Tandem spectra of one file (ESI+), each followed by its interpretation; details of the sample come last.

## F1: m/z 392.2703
134.0969	23	C9H12N+
181.0766	19	C12H9N2+
184.2065	159	C12H26N+
185.2099	19
209.0716	430	C13H9N2O+
210.0750	52
224.0832	33	C13H10N3O+
234.0789	43	C15H10N2O+•
278.1423	28
306.1740	29
309.2448	32
322.2541	53	C23H32N+ (loss of C2H2N2O)
323.2611	54	C23H33N+•
336.2691	48	C24H34N+ (loss of CN2O)
337.2763	28
363.2432	20	C24H31N2O+ (loss of CH3N)
375.2442	21	C25H31N2O+ (loss of NH3)
392.2708	999	C25H34N3O+ precursor
Annotation: Ion C25H34N3O+, likely [M+H]+ of C25H33N3O; structure open. tR 2191 s.

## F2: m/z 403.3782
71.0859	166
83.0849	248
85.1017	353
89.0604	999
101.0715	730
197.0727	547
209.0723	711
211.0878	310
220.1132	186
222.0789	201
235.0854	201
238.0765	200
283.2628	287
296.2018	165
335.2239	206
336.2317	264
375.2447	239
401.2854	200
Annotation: Fragments with one fitting formula: 101.0715 C4H9N2O+, 89.0604 C4H9O2+, 85.1017 C6H13+, 83.0849 C6H11+, 71.0859 C5H11+. Commonly read as 89.0604 (polyethylene glycol unit), though other structures fit. No confident formula. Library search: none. tR 2191 s.

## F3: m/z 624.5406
71.0853	262	C5H11+
85.1011	474	C6H13+
89.0597	999
90.0638	92
99.1171	168	C7H15+
117.0911	61	C6H13O2+
133.0861	827
141.1636	149	C10H21+
177.1123	312
195.1248	58
221.1398	183
239.1484	107	C10H23O6+
277.0312	89
283.1761	173	C12H27O7+
322.2298	59
327.2024	464	C14H31O8+
328.2046	102
467.3564	81	C24H51O8+
Annotation: Ion formula probably C34H74NO8+. Likely class: Organooxygen compounds. tR 2194 s.
Structure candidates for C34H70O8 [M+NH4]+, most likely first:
  CCCCCCCCCCOCCOCCOCCOCCOCCOCCOCCOCCCCCCCCCC: 0.30
  CC(C)CCCC(C)CCCC(C)CCCC(C)CCOCCOCCOCCOCCOCCOCCOCCO: 0.06
  CCCCCCCCCCCCCCCCCCCCOCCOCCOCCOCCOCCOCCOCCO (in silico): 0.06
  none of these: 0.58

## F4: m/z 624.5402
71.0854	198	C5H11+
85.1014	332	C6H13+
89.0600	999
99.1169	66	C7H15+
117.0909	65	C6H13O2+
133.0865	688
134.0892	50
141.1643	159	C10H21+
177.1123	238
195.1233	49	C8H19O5+
221.1389	78
239.1494	106	C10H23O6+
283.1747	140	C12H27O7+
327.2023	422	C14H31O8+
328.2043	98
467.3627	44
624.5441	46	C34H74NO8+ precursor
Annotation: Ion formula probably C34H74NO8+. Likely class: Organooxygen compounds. tR 2199 s.
Structure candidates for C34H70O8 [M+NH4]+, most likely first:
  CCCCCCCCCCOCCOCCOCCOCCOCCOCCOCCOCCCCCCCCCC: 0.30
  CC(C)CCCC(C)CCCC(C)CCCC(C)CCOCCOCCOCCOCCOCCOCCOCCO: 0.06
  CCCCCCCCCCCCCCCCCCCCOCCOCCOCCOCCOCCOCCOCCO (in silico): 0.06
  none of these: 0.58

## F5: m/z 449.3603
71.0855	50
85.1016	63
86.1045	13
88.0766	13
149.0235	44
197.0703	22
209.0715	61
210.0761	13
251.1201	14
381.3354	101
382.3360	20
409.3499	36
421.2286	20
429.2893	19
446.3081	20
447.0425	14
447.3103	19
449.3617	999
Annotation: Fragments with one fitting formula: 88.0766 C4H10NO+, 85.1016 C6H13+, 71.0855 C5H11+. No confident formula. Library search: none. tR 2201 s.

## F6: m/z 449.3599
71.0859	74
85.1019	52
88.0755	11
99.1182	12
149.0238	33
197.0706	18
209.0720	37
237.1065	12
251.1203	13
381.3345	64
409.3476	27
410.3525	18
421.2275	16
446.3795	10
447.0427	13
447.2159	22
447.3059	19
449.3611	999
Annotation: Fragments with one fitting formula: 88.0755 C4H10NO+, 85.1019 C6H13+, 71.0859 C5H11+. No confident formula. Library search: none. tR 2203 s.

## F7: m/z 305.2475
77.0057	198
137.0592	96	C8H9O2+
172.0829	77
212.2387	75
221.1538	999	C14H21O2+ (loss of C6H12)
222.1573	176
225.0641	48
234.0781	55
235.0835	41
249.1036	65
263.2058	216
264.2072	53
Annotation: Ion C20H33O2+, likely [M+H]+ of C20H32O2; structure open. tR 2203 s.

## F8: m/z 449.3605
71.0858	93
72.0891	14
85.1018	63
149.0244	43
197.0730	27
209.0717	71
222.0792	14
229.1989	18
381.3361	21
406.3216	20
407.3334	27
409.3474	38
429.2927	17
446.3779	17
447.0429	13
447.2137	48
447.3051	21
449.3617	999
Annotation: Fragments with one fitting formula: 85.1018 C6H13+, 71.0858 C5H11+. No confident formula. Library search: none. tR 2206 s.

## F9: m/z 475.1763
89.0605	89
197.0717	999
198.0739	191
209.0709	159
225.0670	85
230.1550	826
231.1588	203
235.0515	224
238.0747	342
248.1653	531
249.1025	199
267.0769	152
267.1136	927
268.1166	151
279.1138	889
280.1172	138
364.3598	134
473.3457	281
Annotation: Fragments with one fitting formula: 89.0605 C4H9O2+. No confident formula. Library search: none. tR 2212 s.

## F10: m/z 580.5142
71.0857	203	C5H11+
85.1014	286	C6H13+
89.0599	999
90.0637	44
99.1167	40	C7H15+
133.0865	647
134.0901	42
141.1638	94	C10H21+
177.1128	182
195.1227	108	C8H19O5+
239.1493	124	C10H23O6+
283.1758	665	C12H27O7+
284.1791	98
Annotation: Ion C32H70NO7+, likely [M+NH4]+ of C32H66O7; structure open. Likely class: Organooxygen compounds. tR 2216 s.
Structure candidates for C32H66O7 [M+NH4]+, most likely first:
  CCCCCCCCCCOCCOCCOCCOCCOCCOCCOCCCCCCCCCC: 0.10
  CCCCCCCCCCCCCCCCCCCCOCCOCCOCCOCCOCCOCCO (in silico): 0.10
  none of these: 0.80

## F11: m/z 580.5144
71.0856	201	C5H11+
85.1012	276	C6H13+
87.0442	44	C4H7O2+
89.0600	999
99.1171	66	C7H15+
133.0863	719
141.1646	135	C10H21+
177.1131	181
195.1236	124	C8H19O5+
239.1497	143	C10H23O6+
283.1761	656	C12H27O7+
284.1791	110
Annotation: Ion C32H70NO7+, likely [M+NH4]+ of C32H66O7; structure open. tR 2217 s.
Structure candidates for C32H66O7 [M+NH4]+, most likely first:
  CCCCCCCCCCOCCOCCOCCOCCOCCOCCOCCCCCCCCCC: 0.10
  CCCCCCCCCCCCCCCCCCCCOCCOCCOCCOCCOCCOCCO (in silico): 0.10
  none of these: 0.80

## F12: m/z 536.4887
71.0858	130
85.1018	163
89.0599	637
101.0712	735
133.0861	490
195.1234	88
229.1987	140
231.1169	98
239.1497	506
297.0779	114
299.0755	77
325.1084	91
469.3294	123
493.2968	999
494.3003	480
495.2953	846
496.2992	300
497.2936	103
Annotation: Fragments with one fitting formula: 101.0712 C4H9N2O+, 89.0599 C4H9O2+, 85.1018 C6H13+, 71.0858 C5H11+. Commonly read as 89.0599 (polyethylene glycol unit), though other structures fit. No confident formula. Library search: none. tR 2238 s.

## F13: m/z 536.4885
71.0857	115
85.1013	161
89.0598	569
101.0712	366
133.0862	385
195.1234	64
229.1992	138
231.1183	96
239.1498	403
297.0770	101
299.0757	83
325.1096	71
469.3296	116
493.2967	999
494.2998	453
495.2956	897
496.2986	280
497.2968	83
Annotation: Fragments with one fitting formula: 101.0712 C4H9N2O+, 89.0598 C4H9O2+, 85.1013 C6H13+, 71.0857 C5H11+. Commonly read as 89.0598 (polyethylene glycol unit), though other structures fit. No confident formula. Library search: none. tR 2239 s.

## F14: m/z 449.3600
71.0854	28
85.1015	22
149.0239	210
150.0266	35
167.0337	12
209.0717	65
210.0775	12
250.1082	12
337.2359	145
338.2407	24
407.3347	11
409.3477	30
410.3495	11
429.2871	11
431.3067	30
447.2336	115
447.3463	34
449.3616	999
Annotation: The ion is C26H50NaO4+. tR 2240 s.

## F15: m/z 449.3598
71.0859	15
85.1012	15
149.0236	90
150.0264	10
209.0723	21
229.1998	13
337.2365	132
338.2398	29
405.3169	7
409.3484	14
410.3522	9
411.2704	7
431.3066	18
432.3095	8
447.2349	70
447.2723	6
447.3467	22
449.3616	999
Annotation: Tentatively bis (2ethylhexyl) sebacate, CCCCC(CC)COC(=O)CCCCCCCCC(=O)OCC(CC)CCCC or a related isomer (C26H50O4, [M+Na]+). tR 2241 s.

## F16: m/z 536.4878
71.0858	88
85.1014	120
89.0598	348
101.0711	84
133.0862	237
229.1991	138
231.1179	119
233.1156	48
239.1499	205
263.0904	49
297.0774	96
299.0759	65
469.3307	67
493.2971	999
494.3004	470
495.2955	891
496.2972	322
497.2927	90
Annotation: Fragments with one fitting formula: 101.0711 C4H9N2O+, 89.0598 C4H9O2+, 85.1014 C6H13+, 71.0858 C5H11+. Commonly read as 89.0598 (polyethylene glycol unit), though other structures fit. No confident formula. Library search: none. tR 2242 s.

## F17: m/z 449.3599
85.1014	9	C6H13+
149.0239	40
209.0719	11
229.1997	11
337.2361	152	C18H34NaO4+
338.2397	33
409.3484	10
431.3063	8
447.2347	54
447.3450	11
449.3614	999	C26H50NaO4+ precursor
Annotation: Tentatively bis (2ethylhexyl) sebacate, CCCCC(CC)COC(=O)CCCCCCCCC(=O)OCC(CC)CCCC or a related isomer (C26H50O4, [M+Na]+). tR 2243 s.
Structure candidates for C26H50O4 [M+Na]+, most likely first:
  bis (2ethylhexyl) sebacate, CCCCC(CC)COC(=O)CCCCCCCCC(=O)OCC(CC)CCCC: 0.08
  Dioctyl sebacate, CCCCCCCCOC(=O)CCCCCCCCC(=O)OCCCCCCCC: 0.06
  bis(6-methylheptyl) decanedioate, CC(C)CCCCCOC(=O)CCCCCCCCC(=O)OCCCCCC(C)C: 0.04
  none of these: 0.82

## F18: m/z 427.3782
69.0703	161	C5H9+
71.0854	451	C5H11+
81.0698	472	C6H9+
93.0698	134	C7H9+
95.0861	148	C7H11+
97.1021	181	C7H13+
109.1004	163	C8H13+
121.1016	605	C9H13+
139.1122	818	C9H15O+
185.1182	828	C10H17O3+
203.1284	999	C10H19O4+
204.1333	149
278.2482	305
294.2795	148
304.3020	104
306.2805	942
362.3416	118
425.3632	104
Annotation: Ion formula probably C26H51O4+. Likely class: Fatty Acyls. tR 2244 s.
Structure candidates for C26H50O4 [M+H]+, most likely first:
  Dioctyl sebacate, CCCCCCCCOC(=O)CCCCCCCCC(=O)OCCCCCCCC: 0.10
  10-hexadecoxy-10-oxodecanoic acid, CCCCCCCCCCCCCCCCOC(=O)CCCCCCCCC(=O)O: 0.05
  none of these: 0.85

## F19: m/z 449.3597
149.0241	6
229.1991	6
337.2358	125	C18H34NaO4+
338.2392	33
409.3489	5
447.2337	28
447.3441	7
449.3612	999	C26H50NaO4+ precursor
Annotation: Tentatively bis (2ethylhexyl) sebacate, CCCCC(CC)COC(=O)CCCCCCCCC(=O)OCC(CC)CCCC or a related isomer (C26H50O4, [M+Na]+). tR 2246 s.
Structure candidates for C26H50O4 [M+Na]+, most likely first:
  bis (2ethylhexyl) sebacate, CCCCC(CC)COC(=O)CCCCCCCCC(=O)OCC(CC)CCCC: 0.08
  Dioctyl sebacate, CCCCCCCCOC(=O)CCCCCCCCC(=O)OCCCCCCCC: 0.06
  bis(6-methylheptyl) decanedioate, CC(C)CCCCCOC(=O)CCCCCCCCC(=O)OCCCCCC(C)C: 0.04
  none of these: 0.82

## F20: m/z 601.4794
221.1535	57	C14H21O2+
249.1021	41
319.2747	110
321.2409	999
322.2440	220
599.4868	56
601.4816	959	C36H66NaO5+ precursor
Annotation: Ion C36H66NaO5+, likely [M+Na]+ of C36H66O5; structure open. tR 2251 s.
Structure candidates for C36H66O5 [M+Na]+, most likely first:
  CCCCCCC(O)CC=CCCCCCCCC(=O)OC(=O)CCCCCCCC=CCC(O)CCCCCC: 0.07
  12-[(12R)-12-hydroxyoctadec-9-enoyl]oxyoctadec-2-enoic acid, CCCCCCC(O)CC=CCCCCCCCC(=O)OC(CCCCCC)CCCCCCCCC=CC(=O)O: 0.06
  none of these: 0.87

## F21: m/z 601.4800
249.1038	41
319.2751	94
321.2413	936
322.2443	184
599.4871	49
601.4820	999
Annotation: Ion C36H66NaO5+, likely [M+Na]+ of C36H66O5; structure open. tR 2252 s.
Structure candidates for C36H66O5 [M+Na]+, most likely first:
  CCCCCCC(O)CC=CCCCCCCCC(=O)OC(=O)CCCCCCCC=CCC(O)CCCCCC: 0.07
  12-[(12R)-12-hydroxyoctadec-9-enoyl]oxyoctadec-2-enoic acid, CCCCCCC(O)CC=CCCCCCCCC(=O)OC(CCCCCC)CCCCCCCCC=CC(=O)O: 0.06
  none of these: 0.87

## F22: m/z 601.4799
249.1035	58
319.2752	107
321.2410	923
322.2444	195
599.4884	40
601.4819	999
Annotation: Ion formula probably C36H66NaO5+. A better scan would help confirm this. tR 2254 s.

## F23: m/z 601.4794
249.1029	63
319.2756	107
320.2785	41
321.2408	889	C18H34NaO3+
322.2448	179
467.3172	59
601.4818	999	C36H66NaO5+ precursor
Annotation: Ion C36H66NaO5+, likely [M+Na]+ of C36H66O5; structure open. A better scan would help confirm this. tR 2255 s.

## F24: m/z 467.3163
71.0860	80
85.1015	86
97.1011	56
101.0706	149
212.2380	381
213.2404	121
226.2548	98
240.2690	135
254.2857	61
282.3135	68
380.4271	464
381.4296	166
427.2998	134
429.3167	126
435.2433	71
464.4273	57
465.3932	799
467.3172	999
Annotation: Fragments with one fitting formula: 101.0706 C4H9N2O+, 97.1011 C7H13+, 85.1015 C6H13+, 71.0860 C5H11+. No confident formula. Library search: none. tR 2256 s.

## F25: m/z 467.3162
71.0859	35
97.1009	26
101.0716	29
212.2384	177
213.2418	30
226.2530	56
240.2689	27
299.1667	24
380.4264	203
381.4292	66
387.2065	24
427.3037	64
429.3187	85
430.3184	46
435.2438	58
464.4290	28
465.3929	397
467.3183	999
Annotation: Fragments with one fitting formula: 101.0716 C4H9N2O+, 97.1009 C7H13+, 71.0859 C5H11+. No confident formula. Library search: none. tR 2258 s.

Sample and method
Organism or sample type: Pseudomonas aurantiaca
Acquired on: maXis
Preparation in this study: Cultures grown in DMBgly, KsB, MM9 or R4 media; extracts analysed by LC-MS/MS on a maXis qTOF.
Strain: PB-St2
Project: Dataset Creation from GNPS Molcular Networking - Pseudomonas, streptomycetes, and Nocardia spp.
